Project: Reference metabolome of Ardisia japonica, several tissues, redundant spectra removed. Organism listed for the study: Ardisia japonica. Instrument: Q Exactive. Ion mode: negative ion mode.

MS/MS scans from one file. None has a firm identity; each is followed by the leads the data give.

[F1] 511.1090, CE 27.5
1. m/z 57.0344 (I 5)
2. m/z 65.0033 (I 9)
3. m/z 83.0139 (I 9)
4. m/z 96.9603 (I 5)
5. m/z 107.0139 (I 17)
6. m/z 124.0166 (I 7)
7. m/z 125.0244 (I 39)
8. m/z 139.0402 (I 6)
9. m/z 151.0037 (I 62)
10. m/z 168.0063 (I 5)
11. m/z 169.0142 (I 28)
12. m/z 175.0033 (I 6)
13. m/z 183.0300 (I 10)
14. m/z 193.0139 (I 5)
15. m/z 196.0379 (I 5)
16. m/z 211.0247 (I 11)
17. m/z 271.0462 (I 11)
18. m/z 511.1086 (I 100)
[M-H]- of C22H24O14; a weak lead is COc1cc(C(=O)OCC2OC(OC(=O)c3cc(O)c(O)c(O)c3)C(O)C(O)C2O)cc(OC)c1O or something close to it.
Peak formulas, by exact mass: 57.0344 C3H5O- | 65.0033 C4HO- | 83.0139 C4H3O2- | 124.0166 C6H4O3-• | 125.0244 C6H5O3- | 139.0402 C7H7O3- | 169.0142 C7H5O5- | 183.0300 C8H7O5- | 193.0139 C9H5O5- | 211.0247 C9H7O6- | 271.0462 C11H11O8- | 511.1086 precursor

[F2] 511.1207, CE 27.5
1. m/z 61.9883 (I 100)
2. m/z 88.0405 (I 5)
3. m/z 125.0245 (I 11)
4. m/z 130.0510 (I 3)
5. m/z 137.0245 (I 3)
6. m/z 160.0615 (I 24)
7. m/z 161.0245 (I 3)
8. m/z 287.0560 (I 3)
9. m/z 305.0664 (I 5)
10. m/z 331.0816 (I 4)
Ranked ion formulas (unconfirmed): C21H23N2O13- (98% of fragment height). Under C21H23N2O13-: fragment formulas: 331.0816 C17H15O7-, 305.0664 C15H13O7-, 160.0615 C6H10NO4-, 125.0245 C6H5O3-, 88.0405 C3H6NO2-.

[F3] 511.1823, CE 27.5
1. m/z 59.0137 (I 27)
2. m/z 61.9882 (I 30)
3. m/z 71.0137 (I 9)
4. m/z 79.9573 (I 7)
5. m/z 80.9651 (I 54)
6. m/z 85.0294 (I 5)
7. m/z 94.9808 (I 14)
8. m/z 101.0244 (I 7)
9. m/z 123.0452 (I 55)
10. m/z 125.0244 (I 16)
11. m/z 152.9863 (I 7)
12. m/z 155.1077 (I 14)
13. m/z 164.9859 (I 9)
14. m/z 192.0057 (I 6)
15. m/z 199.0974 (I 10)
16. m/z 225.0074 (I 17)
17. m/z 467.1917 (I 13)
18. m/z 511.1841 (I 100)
Neutral losses: CO2 to 467.1917. Small ions: 155.1077 C9H15O2-, 125.0244 C6H5O3-, 123.0452 C7H7O2-, 101.0244 C4H5O3-, 85.0294 C4H5O2-, 71.0137 C3H3O2-, 59.0137 C2H3O2-.

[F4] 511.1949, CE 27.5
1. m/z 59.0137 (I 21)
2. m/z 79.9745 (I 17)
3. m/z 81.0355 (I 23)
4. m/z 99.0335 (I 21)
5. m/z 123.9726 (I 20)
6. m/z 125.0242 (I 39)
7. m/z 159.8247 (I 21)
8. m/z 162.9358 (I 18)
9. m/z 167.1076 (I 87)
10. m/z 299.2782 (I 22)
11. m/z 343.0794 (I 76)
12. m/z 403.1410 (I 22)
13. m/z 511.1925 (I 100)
Small ions: 125.0242 C6H5O3-, 59.0137 C2H3O2-.

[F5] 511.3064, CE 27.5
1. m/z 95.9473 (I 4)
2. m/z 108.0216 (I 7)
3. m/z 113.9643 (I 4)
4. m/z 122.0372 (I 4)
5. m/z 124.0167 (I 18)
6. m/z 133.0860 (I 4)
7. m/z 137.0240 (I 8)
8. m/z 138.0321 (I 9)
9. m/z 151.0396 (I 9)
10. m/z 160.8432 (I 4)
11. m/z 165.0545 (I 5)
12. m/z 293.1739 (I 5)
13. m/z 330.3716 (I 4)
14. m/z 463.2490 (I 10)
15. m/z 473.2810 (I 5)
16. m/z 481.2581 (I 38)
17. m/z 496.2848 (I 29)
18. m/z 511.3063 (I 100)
Likely formula C31H44O6 ([M-H]-, ion C31H43O6-).
Peak formulas, by exact mass: 108.0216 C6H4O2-• | 122.0372 C7H6O2-• | 124.0167 C6H4O3-• | 137.0240 C7H5O3- | 138.0321 C7H6O3-• | 151.0396 C8H7O3- | 463.2490 C29H35O5- | 496.2848 C30H40O6-• | 511.3063 precursor

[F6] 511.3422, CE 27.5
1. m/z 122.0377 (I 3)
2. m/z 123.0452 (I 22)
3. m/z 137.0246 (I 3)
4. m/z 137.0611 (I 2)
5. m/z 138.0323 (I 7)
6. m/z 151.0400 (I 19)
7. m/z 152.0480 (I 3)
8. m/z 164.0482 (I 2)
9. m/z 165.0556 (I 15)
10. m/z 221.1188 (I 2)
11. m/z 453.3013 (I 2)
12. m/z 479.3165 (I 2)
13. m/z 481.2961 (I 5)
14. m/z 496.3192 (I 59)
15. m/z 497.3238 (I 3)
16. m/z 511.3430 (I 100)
Tentative composition C32H47O5-.
Peak formulas, by exact mass: 123.0452 C7H7O2- | 137.0246 C7H5O3- | 138.0323 C7H6O3-• | 151.0400 C8H7O3- | 165.0556 C9H9O3- | 479.3165 C31H43O4- | 481.2961 C30H41O5- | 496.3192 C31H44O5-• | 511.3430 precursor

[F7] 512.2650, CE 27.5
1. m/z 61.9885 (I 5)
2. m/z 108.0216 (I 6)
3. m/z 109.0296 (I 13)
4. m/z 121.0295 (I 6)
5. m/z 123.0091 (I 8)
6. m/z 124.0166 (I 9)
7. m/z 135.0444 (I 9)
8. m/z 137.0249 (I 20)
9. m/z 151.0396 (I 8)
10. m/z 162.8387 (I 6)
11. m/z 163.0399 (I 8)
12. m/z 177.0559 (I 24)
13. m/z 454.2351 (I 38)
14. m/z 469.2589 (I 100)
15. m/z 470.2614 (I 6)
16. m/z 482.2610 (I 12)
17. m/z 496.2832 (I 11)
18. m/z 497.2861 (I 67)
Tentative composition C29H38NO7-.
Peak formulas, by exact mass: 109.0296 C6H5O2- | 121.0295 C7H5O2- | 135.0444 C8H7O2- | 137.0249 C7H5O3- | 151.0396 C8H7O3- | 163.0399 C9H7O3- | 177.0559 C10H9O3- | 454.2351 C27H34O6-• | 469.2589 C28H37O6-

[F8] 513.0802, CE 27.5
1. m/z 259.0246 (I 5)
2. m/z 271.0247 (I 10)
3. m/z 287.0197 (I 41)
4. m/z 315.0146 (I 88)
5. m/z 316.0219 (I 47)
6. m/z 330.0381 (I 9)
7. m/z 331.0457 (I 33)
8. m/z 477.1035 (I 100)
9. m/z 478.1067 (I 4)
[M+Cl]- of C22H22O12; a weak lead is 3'-O-methyltricetin 3-O-rhamnopyranoside, COc1cc(-c2oc3cc(O)cc(O)c3c(=O)c2OC2OC(C)C(O)C(O)C2O)cc(O)c1O or something close to it.
Possible structures for C22H22O12 [M+Cl]- (probability): Mearnsitrin, COc1c(O)cc(-c2oc3cc(O)cc(O)c3c(=O)c2OC2OC(C)C(O)C(O)C2O)cc1O, p=0.30 | 3'-O-methyltricetin 3-O-rhamnopyranoside, COc1cc(-c2oc3cc(O)cc(O)c3c(=O)c2OC2OC(C)C(O)C(O)C2O)cc(O)c1O, p=0.09 | other, p=0.61
Peak formulas, by exact mass: 259.0246 C13H7O6- | 316.0219 C15H8O8-• | 331.0457 C16H11O8- | 477.1035 C22H21O12-

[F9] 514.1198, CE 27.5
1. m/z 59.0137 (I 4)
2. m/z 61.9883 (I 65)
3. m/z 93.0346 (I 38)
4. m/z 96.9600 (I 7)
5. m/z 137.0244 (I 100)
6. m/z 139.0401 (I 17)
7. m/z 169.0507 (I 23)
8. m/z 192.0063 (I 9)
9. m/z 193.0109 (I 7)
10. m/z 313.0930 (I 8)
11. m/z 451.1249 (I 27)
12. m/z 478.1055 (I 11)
Small ions: 169.0507 C8H9O4-, 139.0401 C7H7O3-, 93.0346 C6H5O-.

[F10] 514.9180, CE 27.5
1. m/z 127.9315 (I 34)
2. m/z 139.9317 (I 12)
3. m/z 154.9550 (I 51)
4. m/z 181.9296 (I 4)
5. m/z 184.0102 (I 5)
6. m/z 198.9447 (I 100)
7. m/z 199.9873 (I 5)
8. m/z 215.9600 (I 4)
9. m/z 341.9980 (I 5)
Reads as inorganic or metal-containing ion.

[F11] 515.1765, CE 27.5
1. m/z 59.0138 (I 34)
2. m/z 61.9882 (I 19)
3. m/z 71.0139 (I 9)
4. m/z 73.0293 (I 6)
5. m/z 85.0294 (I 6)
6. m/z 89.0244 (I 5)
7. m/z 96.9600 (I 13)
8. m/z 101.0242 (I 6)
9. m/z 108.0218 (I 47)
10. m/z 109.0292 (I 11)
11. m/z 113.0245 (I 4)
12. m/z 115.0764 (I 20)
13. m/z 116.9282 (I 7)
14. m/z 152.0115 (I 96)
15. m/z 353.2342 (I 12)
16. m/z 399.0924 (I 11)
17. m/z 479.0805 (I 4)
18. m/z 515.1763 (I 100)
Tentative composition C23H31O13-.
Peak formulas, by exact mass: 59.0138 C2H3O2- | 71.0139 C3H3O2- | 73.0293 C3H5O2- | 85.0294 C4H5O2- | 89.0244 C3H5O3- | 101.0242 C4H5O3- | 108.0218 C6H4O2-• | 109.0292 C6H5O2- | 113.0245 C5H5O3- | 115.0764 C6H11O2- | 152.0115 C7H4O4-• | 399.0924 C17H19O11- | 515.1763 precursor

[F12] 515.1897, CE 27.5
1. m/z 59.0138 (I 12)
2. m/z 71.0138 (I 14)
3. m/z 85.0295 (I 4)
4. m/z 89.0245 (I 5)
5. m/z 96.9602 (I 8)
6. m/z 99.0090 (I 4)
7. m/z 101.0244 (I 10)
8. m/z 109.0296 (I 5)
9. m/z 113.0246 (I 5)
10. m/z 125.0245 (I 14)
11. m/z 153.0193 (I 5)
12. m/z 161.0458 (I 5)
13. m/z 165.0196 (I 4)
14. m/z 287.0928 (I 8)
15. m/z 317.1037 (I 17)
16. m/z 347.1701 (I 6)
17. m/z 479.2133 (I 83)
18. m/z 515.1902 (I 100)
Neutral losses: HCl to 479.2133. Small ions: 161.0458 C6H9O5-, 125.0245 C6H5O3-, 113.0246 C5H5O3-, 109.0296 C6H5O2-, 101.0244 C4H5O3-, 99.0090 C4H3O3-, 89.0245 C3H5O3-, 71.0138 C3H3O2-, 59.0138 C2H3O2-.

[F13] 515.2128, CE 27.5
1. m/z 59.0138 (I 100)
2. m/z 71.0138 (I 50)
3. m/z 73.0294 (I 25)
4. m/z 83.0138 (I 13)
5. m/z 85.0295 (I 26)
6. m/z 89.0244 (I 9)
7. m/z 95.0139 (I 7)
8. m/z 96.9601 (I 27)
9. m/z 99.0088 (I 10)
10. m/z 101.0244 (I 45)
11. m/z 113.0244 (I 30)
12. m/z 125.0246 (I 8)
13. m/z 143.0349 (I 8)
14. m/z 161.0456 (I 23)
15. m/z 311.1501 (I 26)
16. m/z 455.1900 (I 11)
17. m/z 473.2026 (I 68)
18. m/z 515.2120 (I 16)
Tentative composition C24H35O12-.
Peak formulas, by exact mass: 59.0138 C2H3O2- | 71.0138 C3H3O2- | 73.0294 C3H5O2- | 83.0138 C4H3O2- | 85.0295 C4H5O2- | 89.0244 C3H5O3- | 95.0139 C5H3O2- | 99.0088 C4H3O3- | 101.0244 C4H5O3- | 113.0244 C5H5O3- | 125.0246 C6H5O3- | 143.0349 C6H7O4- | 161.0456 C6H9O5- | 311.1501 C16H23O6- | 473.2026 C22H33O11- | 515.2120 precursor

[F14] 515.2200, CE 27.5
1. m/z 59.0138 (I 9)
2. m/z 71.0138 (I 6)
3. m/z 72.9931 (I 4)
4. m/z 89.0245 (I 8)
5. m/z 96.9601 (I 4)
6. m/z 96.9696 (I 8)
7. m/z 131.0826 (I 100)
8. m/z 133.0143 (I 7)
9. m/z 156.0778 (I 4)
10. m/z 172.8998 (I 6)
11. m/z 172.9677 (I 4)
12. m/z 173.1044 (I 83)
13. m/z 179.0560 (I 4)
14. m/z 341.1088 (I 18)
Small ions: 173.1044 C6H13N4O2-, 131.0826 C5H11N2O2-, 89.0245 C3H5O3-, 71.0138 C3H3O2-, 59.0138 C2H3O2-. Ranked ion formulas (unconfirmed): C18H35N4O13- (82% of fragment height).

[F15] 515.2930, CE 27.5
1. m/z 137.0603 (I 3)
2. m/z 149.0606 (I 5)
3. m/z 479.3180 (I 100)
Tentative composition C31H44ClO4-.
Peak formulas, by exact mass: 149.0606 C9H9O2- | 479.3180 C31H43O4-

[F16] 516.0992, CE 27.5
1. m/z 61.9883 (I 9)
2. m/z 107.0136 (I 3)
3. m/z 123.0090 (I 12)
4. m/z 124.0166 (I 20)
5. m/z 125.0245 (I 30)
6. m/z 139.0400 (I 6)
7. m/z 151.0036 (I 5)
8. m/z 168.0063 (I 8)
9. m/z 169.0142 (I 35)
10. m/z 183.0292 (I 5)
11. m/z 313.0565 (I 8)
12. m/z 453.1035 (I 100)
Tentative composition C20H22NO15-.

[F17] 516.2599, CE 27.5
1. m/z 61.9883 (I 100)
Tentative composition C28H38NO8-.

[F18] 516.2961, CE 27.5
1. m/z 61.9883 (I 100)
Tentative composition C29H42NO7-.

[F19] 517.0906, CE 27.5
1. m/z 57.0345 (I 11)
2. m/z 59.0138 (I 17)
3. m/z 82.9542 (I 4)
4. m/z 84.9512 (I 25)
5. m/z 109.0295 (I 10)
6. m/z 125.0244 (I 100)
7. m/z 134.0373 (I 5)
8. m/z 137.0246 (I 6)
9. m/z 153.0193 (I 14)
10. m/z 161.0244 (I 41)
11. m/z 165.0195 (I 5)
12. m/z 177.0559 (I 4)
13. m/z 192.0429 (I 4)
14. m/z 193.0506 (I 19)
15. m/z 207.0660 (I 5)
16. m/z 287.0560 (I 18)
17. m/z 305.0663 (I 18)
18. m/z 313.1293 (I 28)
Small ions: 125.0244 C6H5O3-, 109.0295 C6H5O2-, 59.0138 C2H3O2-, 57.0345 C3H5O-. Ranked ion formulas (unconfirmed): C25H22ClO10- (93% of fragment height).

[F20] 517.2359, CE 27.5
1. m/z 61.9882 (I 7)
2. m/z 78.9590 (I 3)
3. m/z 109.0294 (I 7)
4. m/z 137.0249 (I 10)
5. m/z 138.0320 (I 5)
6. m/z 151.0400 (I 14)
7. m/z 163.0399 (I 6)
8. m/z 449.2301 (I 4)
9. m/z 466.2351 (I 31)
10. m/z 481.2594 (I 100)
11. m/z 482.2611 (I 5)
Likely formula C29H38O6 ([M+Cl]-, ion C29H38ClO6-).
Peak formulas, by exact mass: 109.0294 C6H5O2- | 137.0249 C7H5O3- | 151.0400 C8H7O3- | 163.0399 C9H7O3- | 481.2594 C29H37O6-

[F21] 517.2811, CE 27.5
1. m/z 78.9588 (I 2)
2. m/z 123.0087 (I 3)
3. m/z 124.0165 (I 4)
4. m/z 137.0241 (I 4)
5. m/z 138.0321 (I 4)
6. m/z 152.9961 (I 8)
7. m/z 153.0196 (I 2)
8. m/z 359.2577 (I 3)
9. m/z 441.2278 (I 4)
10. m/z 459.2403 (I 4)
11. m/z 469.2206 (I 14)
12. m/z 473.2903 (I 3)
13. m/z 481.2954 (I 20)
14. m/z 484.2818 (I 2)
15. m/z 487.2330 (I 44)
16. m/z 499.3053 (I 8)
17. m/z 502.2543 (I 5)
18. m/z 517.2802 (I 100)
Tentative composition C29H41O8-.

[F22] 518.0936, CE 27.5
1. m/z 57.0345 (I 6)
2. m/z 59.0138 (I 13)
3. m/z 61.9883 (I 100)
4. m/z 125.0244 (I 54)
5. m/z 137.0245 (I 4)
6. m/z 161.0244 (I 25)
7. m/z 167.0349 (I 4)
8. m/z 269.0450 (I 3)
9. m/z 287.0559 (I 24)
Ranked ion formulas (unconfirmed): C23H20NO13- (98% of fragment height). Under C23H20NO13-: peaks explained: 287.0559 C15H11O6-, 167.0349 C8H7O4-, 161.0244 C9H5O3-, 125.0244 C6H5O3-, 59.0138 C2H3O2-, 57.0345 C3H5O-.

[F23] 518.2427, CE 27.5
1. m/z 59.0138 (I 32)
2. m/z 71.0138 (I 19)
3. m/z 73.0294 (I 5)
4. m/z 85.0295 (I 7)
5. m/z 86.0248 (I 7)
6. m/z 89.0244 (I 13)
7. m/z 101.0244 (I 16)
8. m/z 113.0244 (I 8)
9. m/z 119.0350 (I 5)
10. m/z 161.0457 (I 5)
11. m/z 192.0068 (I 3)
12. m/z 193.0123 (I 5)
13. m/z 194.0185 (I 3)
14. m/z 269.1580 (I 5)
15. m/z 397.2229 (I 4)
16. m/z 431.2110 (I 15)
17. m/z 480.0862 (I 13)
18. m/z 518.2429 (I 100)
Likely formula C24H41NO9S ([M-H]-, ion C24H40NO9S-).
Peak formulas, by exact mass: 59.0138 C2H3O2- | 71.0138 C3H3O2- | 73.0294 C3H5O2- | 85.0295 C4H5O2- | 86.0248 C3H4NO2- | 89.0244 C3H5O3- | 101.0244 C4H5O3- | 113.0244 C5H5O3- | 119.0350 C4H7O4- | 161.0457 C6H9O5- | 269.1580 C15H25O2S- | 397.2229 C21H33O7- | 431.2110 C21H35O7S- | 518.2429 precursor

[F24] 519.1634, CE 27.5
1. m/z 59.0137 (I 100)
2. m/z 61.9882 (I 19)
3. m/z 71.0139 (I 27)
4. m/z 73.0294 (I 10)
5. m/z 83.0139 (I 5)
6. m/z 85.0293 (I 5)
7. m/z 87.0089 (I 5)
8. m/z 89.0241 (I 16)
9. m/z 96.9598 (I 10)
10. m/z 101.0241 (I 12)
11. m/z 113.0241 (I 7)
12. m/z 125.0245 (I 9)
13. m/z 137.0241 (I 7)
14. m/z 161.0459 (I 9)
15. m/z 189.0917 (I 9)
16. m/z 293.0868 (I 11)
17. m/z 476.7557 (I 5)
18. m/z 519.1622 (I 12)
Small ions: 161.0459 C6H9O5-, 137.0241 C7H5O3-, 125.0245 C6H5O3-, 113.0241 C5H5O3-, 101.0241 C4H5O3-, 89.0241 C3H5O3-, 87.0089 C3H3O3-, 83.0139 C4H3O2-, 73.0294 C3H5O2-, 71.0139 C3H3O2-, 59.0137 C2H3O2-. Ranked ion formulas (unconfirmed): C25H31N2O6S2- (88% of fragment height).

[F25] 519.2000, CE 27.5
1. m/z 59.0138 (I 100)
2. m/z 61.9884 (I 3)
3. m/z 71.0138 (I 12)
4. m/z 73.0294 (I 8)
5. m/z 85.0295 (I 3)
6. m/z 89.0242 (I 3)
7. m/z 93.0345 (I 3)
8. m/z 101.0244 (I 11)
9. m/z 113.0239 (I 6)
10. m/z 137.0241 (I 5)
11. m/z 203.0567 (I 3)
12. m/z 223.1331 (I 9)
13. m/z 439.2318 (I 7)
Tentative composition C24H36ClO10-.
Peak formulas, by exact mass: 59.0138 C2H3O2- | 71.0138 C3H3O2- | 73.0294 C3H5O2- | 101.0244 C4H5O3- | 113.0239 C5H5O3- | 137.0241 C7H5O3- | 223.1331 C13H19O3-
